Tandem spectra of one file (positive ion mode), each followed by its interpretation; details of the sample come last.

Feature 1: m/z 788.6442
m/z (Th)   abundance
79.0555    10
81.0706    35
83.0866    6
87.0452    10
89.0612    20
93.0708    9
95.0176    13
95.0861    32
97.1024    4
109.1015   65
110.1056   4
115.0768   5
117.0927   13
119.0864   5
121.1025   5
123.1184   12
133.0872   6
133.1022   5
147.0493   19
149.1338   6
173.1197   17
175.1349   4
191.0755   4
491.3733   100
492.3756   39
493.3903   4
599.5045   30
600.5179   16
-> Small ions: 109.1015 C8H13+, 95.0861 C7H11+. No confident formula. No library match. Observed at 7.6 min.

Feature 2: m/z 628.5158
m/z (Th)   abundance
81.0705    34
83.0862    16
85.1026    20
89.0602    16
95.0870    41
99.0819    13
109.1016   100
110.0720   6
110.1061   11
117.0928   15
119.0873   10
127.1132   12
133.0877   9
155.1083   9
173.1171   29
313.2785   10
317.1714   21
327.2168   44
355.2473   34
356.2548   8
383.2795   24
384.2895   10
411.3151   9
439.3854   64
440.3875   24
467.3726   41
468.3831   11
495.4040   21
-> Small ions: 173.1171 C9H17O3+, 109.1016 C8H13+, 89.0602 C4H9O2+, 81.0705 C6H9+. Often a marker: 89.0602 (polyethylene glycol unit); isomers are possible. No confident formula. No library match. Observed at 7.2 min.

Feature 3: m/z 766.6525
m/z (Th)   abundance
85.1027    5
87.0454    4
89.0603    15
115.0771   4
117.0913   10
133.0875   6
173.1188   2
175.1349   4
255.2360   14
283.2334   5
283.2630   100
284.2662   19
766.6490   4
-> Small ions: 117.0913 C6H13O2+, 89.0603 C4H9O2+. No confident formula. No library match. Observed at 7.6 min.

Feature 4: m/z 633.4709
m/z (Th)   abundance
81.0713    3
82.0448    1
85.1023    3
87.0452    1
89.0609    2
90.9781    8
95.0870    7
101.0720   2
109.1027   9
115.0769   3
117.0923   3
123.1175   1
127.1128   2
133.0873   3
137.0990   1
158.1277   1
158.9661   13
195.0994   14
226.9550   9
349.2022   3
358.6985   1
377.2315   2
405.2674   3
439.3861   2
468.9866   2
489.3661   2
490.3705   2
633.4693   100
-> Ion formula probably C36H66NaO7+. This spectrum alone may not be enough to confirm it. Observed at 7.2 min.

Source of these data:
Listed for the study as a whole: Homo sapiens, environmental samples
Acquired on: Orbitrap (Q-Exactive)
Preparation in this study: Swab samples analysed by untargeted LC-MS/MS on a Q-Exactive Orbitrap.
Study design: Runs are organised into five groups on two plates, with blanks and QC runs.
Material: swab
Accession: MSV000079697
